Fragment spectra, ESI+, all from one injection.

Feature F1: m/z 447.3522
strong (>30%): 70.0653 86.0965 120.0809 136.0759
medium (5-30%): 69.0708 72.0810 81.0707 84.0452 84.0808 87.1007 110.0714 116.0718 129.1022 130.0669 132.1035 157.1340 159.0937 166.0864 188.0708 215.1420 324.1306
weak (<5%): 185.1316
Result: Low-mass fragments fit 157.1340 C8H17N2O+, 136.0759 C8H10NO+, 120.0809 C8H10N+, 86.0965 C5H12N+, 84.0808 C5H10N+, 84.0452 C4H6NO+, 81.0707 C6H9+, 72.0810 C4H10N+, 70.0653 C4H8N+. Commonly read as 136.0759 (tyrosine immonium), 120.0809 (phenylalanine immonium), 86.0965 (leucine or isoleucine immonium), though other structures fit. RT = 166 s

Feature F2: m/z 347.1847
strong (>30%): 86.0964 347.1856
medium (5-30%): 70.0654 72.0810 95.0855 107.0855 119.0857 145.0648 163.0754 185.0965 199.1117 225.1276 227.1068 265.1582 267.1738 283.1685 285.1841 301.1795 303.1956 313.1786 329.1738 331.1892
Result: Neutral losses: H2O to 329.1738, CO2 to 303.1956, CH2O2 to 301.1795, CH2O2 + H2O to 283.1685. Low-mass fragments fit 119.0857 C9H11+, 107.0855 C8H11+, 95.0855 C7H11+, 86.0964 C5H12N+, 72.0810 C4H10N+, 70.0654 C4H8N+. Commonly read as 86.0964 (leucine or isoleucine immonium), 70.0654 (proline immonium), though other structures fit. RT = 167 s

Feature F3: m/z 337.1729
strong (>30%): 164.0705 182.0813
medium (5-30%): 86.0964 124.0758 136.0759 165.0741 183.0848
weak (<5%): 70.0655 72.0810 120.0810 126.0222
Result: Low-mass fragments fit 136.0759 C8H10NO+, 124.0758 C7H10NO+, 86.0964 C5H12N+. RT = 168 s

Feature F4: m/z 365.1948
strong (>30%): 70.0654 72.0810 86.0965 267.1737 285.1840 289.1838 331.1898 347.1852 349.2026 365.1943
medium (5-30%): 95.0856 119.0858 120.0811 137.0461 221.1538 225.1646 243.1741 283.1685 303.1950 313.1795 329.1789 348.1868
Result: Neutral losses: H2O to 347.1852. Low-mass fragments fit 120.0811 C8H10N+, 119.0858 C9H11+, 95.0856 C7H11+, 86.0965 C5H12N+, 72.0810 C4H10N+, 70.0654 C4H8N+. Commonly read as 120.0811 (phenylalanine immonium), 86.0965 (leucine or isoleucine immonium), 70.0654 (proline immonium), though other structures fit. Candidate ion formulas, none certain: C19H26N4NaO2+ (81% of fragment height). RT = 168 s

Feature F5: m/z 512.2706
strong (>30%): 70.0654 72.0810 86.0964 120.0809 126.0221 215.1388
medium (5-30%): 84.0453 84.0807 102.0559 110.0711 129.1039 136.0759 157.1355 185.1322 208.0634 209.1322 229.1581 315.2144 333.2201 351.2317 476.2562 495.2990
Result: Best ion formula, uncertain: C26H42NO7S+. Class: Steroids and steroid derivatives. A better scan would help confirm this. Confidence 0.88. RT = 169 s.
Peak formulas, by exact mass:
351.2317 C24H31O2+ loss of C2H11NO5S
333.2201 C24H29O+ loss of C2H13NO6S
315.2144 C21H31S+ loss of C5H11NO7
229.1581 C16H21O+
209.1322 C16H17+
208.0634 C7H14NO4S+
185.1322 C14H17+
136.0759 C8H10NO+
126.0221 C2H8NO3S+
120.0809 C8H10N+
102.0559 C4H8NO2+
86.0964 C5H12N+
84.0807 C5H10N+
84.0453 C4H6NO+
72.0810 C4H10N+
70.0654 C4H8N+

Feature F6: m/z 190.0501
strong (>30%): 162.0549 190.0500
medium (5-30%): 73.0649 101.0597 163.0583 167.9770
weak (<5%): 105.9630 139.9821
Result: Tentatively Kynurenic acid, O=C(O)c1cc(=O)c2ccccc2[nH]1 (C10H7NO3, [M+H]+). Class: Quinolines and derivatives. Confidence 0.54. RT = 169 s.
Ranked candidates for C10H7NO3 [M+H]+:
Kynurenic acid, O=C(O)c1cc(=O)c2ccccc2[nH]1, p=0.54
8-hydroxy-2-quinolinecarboxylic acid, O=C(O)c1ccc2cccc(O)c2n1, p=0.05
other, p=0.41
Peak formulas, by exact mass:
190.0500 precursor
162.0549 C9H8NO2+ loss of CO

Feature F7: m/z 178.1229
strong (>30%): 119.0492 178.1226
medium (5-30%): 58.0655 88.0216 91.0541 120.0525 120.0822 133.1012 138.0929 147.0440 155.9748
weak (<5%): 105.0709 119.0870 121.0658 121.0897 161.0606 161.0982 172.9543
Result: C11H16NO+; most likely C11H15NO as [M+H]+. No structure assigned. A better scan would help confirm this. Confidence 0.91. RT = 169 s.
Peak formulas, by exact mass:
178.1226 precursor
133.1012 C10H13+ loss of CH3NO
119.0492 C8H7O+ loss of C3H9N
91.0541 C7H7+ loss of C4H9NO
58.0655 C3H8N+ loss of C8H8O

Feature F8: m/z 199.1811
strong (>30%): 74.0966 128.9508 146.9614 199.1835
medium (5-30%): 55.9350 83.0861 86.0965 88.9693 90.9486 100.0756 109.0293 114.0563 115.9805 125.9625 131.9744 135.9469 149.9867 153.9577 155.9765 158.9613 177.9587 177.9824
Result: C11H23N2O+; most likely C11H22N2O as [M+H]+. No structure assigned. Some main peaks are unassigned, so the spectrum may be mixed. RT = 169 s

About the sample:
Sample origin: Mus musculus
Instrument: Q-Exactive
Preparation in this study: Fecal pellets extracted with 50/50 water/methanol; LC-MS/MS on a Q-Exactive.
This injection: time: collection 9; extract: 50/50 water/methanol; latitude and longitude as deposited: 32.84 N, 117.26 W; genotype: LDLR knockout; setting: In chamber; medium: high-fat diet; material: feces; dose: 8 weeks; cage: 2; treatment: intermittent hypoxia (IHH)
Title: Mouse Fecal Metabolites
